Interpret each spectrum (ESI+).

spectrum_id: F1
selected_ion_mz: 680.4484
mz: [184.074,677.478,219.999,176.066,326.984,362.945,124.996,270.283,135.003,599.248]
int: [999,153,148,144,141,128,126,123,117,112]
Likely the lipid PS 28:0 (C34H66NO10P, [M+H]+). Retention 489 s.
Peak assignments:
  219.999 = C6H7NO6P+

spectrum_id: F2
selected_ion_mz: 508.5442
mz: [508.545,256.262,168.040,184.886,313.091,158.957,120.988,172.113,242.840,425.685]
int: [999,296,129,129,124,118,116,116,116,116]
Ion formula probably C34H70NO+. Much of the strong signal is not assigned to this ion. Retention 564 s.

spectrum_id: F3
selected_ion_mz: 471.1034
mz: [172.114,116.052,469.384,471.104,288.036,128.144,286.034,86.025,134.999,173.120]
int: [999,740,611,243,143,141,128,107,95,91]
By mass alone: 128.144 C8H18N+, 86.025 C3H4NO2+. No confident formula. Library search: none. Retention 601 s.

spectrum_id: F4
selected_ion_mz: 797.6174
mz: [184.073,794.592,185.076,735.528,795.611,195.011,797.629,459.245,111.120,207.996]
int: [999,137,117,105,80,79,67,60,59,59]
Likely the lipid SM 40:4;O3 (C45H85N2O7P, [M+H]+). Retention 496 s.

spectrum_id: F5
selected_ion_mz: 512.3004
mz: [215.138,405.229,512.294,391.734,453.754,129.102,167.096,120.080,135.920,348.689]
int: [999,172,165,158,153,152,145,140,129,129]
No confident formula. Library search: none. Retention 180 s.

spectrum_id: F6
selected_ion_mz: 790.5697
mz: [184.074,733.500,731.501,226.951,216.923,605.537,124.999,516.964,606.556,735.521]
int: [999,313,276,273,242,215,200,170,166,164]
Composition C44H82NNaO7P+; not identified further. Another ion of the same compound would help confirm this. Retention 788 s.

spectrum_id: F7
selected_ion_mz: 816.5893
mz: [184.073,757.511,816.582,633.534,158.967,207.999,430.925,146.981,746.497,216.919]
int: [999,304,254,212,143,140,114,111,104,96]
Likely the lipid PC O-40:8 (C48H82NO7P, [M+H]+). Retention 791 s.
Peak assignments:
  207.999 = C5H7NO6P+
  633.534 = C40H74O3P+ loss of C8H9NO4
  757.511 = C45H74O7P+ loss of C3H9N
  816.582 = C48H83NO7P+ (precursor)

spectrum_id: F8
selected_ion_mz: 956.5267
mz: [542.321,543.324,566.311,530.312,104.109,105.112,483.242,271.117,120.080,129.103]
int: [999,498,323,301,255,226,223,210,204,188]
By mass alone: 129.103 C6H13N2O+, 120.080 C8H10N+. Often a marker: 120.080 (phenylalanine immonium); isomers are possible. No confident formula. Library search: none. Retention 393 s.

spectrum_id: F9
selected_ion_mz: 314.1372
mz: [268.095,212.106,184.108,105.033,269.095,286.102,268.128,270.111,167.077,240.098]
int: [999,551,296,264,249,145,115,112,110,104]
[M+H]+ of C18H19NO4; best candidate, uncertain: Coumarin 314, CCOC(=O)c1cc2cc3c4c(c2oc1=O)CCCN4CCC3. Likely class: Coumarins and derivatives. Retention 353 s.
Structure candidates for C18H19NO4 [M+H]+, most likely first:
  0.62 Coumarin 314, CCOC(=O)c1cc2cc3c4c(c2oc1=O)CCCN4CCC3
  0.38 not listed
Peak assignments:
  105.033 = C7H5O+
  212.106 = C14H14NO+ loss of C4H6O3
  268.095 = C16H14NO3+ loss of C2H6O
  270.111 = C16H16NO3+ loss of C2H4O

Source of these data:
Sample origin: Homo sapiens
MS platform: maXis
Material: sputum
Method: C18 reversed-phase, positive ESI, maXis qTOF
Data set: Cross Sectional CF Sputum Samples
